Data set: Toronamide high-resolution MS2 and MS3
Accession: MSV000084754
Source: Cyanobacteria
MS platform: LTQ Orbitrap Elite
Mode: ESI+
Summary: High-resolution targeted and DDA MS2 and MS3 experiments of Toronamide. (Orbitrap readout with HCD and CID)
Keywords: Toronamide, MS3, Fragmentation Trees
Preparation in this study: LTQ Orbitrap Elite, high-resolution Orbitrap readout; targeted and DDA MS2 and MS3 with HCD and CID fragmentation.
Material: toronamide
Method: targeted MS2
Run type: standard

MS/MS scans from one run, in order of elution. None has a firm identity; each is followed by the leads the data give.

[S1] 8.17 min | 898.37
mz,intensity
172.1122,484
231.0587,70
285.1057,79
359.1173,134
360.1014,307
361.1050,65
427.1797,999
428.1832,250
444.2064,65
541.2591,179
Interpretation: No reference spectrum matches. No formula scored well. By mass alone: 172.1122 C12H14N+.

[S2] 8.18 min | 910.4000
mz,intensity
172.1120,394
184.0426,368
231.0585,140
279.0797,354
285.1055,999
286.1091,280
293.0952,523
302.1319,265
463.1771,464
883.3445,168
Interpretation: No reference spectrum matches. No formula scored well. By mass alone: 172.1120 C12H14N+.

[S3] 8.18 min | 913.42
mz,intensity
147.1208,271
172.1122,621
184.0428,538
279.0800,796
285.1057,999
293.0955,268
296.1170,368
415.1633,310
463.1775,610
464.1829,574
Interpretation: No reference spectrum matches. No formula scored well. By mass alone: 172.1122 C12H14N+.

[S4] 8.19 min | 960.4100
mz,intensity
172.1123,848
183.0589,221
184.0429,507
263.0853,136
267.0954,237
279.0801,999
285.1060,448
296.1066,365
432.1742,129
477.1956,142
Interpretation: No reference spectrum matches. No formula scored well. By mass alone: 172.1123 C12H14N+.

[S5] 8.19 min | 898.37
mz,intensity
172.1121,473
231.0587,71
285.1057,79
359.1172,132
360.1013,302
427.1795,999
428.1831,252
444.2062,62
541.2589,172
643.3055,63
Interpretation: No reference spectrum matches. No formula scored well. By mass alone: 172.1121 C12H14N+.

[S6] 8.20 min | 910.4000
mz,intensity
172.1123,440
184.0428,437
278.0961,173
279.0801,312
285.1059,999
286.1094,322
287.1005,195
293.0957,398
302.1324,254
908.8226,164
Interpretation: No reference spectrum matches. No formula scored well. By mass alone: 172.1123 C12H14N+.

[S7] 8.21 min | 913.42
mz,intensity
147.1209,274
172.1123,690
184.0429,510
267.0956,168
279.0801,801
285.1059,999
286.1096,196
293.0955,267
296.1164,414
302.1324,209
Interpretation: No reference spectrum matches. No formula scored well. By mass alone: 172.1123 C12H14N+.

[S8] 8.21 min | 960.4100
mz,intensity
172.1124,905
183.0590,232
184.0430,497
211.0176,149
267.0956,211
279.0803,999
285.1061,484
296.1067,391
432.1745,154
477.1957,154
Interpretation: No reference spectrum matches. No formula scored well. By mass alone: 172.1124 C12H14N+.

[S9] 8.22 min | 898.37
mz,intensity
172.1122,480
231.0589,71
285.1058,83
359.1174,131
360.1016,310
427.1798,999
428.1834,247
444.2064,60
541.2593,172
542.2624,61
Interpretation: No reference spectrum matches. No formula scored well. By mass alone: 172.1122 C12H14N+.

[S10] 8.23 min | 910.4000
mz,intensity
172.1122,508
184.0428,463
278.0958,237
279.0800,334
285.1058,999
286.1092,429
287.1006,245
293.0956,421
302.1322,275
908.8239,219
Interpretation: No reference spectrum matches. No formula scored well. By mass alone: 172.1122 C12H14N+.

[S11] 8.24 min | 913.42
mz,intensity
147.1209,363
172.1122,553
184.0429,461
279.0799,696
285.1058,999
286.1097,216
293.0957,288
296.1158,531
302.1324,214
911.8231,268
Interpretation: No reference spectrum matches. No formula scored well. By mass alone: 172.1122 C12H14N+.

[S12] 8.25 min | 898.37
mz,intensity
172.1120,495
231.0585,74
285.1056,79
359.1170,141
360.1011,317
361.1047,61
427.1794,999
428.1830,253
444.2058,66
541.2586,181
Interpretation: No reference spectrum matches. No formula scored well. By mass alone: 172.1120 C12H14N+.

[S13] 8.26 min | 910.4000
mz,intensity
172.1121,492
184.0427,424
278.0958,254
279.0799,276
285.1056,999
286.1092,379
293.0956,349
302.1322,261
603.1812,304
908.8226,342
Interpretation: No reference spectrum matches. No formula scored well. By mass alone: 172.1121 C12H14N+.

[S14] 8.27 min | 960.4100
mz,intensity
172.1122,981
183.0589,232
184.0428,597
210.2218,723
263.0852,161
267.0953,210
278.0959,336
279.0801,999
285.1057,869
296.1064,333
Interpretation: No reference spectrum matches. No formula scored well. By mass alone: 172.1122 C12H14N+.

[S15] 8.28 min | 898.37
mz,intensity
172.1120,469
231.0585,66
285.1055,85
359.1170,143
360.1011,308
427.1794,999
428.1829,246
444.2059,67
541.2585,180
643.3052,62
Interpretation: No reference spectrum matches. No formula scored well. By mass alone: 172.1120 C12H14N+.

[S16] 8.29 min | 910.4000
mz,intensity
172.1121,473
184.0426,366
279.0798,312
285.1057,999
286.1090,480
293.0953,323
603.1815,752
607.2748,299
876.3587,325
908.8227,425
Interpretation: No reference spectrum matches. No formula scored well. By mass alone: 172.1121 C12H14N+.

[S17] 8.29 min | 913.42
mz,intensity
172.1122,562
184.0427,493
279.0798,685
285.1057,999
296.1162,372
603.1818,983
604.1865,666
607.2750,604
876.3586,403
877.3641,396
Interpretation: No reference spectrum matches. No formula scored well. By mass alone: 172.1122 C12H14N+.

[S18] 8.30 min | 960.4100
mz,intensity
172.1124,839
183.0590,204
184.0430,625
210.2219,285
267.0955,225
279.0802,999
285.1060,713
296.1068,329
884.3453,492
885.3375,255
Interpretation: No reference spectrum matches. No formula scored well. By mass alone: 172.1124 C12H14N+.

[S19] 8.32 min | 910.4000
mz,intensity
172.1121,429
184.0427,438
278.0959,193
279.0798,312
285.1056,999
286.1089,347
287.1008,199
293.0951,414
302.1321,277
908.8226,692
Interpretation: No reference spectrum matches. No formula scored well. By mass alone: 172.1121 C12H14N+.

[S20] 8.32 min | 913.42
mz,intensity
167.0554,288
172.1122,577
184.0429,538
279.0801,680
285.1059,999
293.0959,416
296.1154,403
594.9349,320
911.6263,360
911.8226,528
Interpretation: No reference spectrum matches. No formula scored well. By mass alone: 172.1122 C12H14N+.

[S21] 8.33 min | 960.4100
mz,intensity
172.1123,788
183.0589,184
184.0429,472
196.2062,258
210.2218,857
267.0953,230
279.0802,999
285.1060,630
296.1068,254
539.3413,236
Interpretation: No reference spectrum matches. No formula scored well. By mass alone: 172.1123 C12H14N+.

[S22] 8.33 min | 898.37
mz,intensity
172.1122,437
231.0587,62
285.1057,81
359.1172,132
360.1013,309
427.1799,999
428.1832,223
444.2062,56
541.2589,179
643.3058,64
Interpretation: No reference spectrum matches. No formula scored well. By mass alone: 172.1122 C12H14N+.

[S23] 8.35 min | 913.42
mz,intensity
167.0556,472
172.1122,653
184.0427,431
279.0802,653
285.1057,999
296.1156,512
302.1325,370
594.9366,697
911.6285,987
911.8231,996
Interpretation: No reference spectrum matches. No formula scored well. By mass alone: 172.1122 C12H14N+.

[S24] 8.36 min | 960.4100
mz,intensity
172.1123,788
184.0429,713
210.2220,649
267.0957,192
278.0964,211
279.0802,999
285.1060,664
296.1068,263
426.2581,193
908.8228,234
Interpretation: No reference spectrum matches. No formula scored well. By mass alone: 172.1123 C12H14N+.

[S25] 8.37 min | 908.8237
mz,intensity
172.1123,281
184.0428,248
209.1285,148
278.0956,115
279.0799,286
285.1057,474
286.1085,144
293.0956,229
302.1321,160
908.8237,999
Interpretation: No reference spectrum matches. No formula scored well. By mass alone: 172.1123 C12H14N+.

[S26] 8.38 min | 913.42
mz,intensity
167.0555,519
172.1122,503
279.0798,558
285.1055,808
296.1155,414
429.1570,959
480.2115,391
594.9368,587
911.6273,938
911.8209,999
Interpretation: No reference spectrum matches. No formula scored well. By mass alone: 172.1122 C12H14N+.

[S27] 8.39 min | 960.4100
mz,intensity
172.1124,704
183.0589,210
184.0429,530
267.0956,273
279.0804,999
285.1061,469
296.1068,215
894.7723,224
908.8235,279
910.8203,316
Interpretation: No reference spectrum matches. No formula scored well. By mass alone: 172.1124 C12H14N+.

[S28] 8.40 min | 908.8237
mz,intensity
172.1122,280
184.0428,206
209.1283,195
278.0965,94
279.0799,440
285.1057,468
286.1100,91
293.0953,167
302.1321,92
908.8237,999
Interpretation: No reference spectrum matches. No formula scored well. By mass alone: 172.1122 C12H14N+.

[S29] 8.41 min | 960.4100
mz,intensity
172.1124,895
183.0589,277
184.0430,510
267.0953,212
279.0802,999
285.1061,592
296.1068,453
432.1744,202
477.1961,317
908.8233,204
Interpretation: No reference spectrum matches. No formula scored well. By mass alone: 172.1124 C12H14N+.

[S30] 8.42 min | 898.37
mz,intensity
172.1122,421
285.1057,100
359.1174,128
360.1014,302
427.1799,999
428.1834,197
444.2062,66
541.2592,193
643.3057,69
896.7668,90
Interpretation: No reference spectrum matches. No formula scored well. By mass alone: 172.1122 C12H14N+.

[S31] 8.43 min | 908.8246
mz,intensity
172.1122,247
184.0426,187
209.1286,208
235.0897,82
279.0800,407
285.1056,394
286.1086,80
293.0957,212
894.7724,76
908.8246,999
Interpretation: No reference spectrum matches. No formula scored well. By mass alone: 172.1122 C12H14N+.

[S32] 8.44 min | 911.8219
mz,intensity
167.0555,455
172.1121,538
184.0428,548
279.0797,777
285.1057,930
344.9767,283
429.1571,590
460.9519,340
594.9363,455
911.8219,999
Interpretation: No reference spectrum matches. No formula scored well. By mass alone: 172.1121 C12H14N+.

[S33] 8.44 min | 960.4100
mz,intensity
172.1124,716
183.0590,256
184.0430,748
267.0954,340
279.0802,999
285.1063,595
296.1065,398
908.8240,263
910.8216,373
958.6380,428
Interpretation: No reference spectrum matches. No formula scored well. By mass alone: 172.1124 C12H14N+.

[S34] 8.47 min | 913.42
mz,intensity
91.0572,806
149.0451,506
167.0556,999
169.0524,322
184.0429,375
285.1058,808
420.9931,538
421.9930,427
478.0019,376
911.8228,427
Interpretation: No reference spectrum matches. No formula scored well.
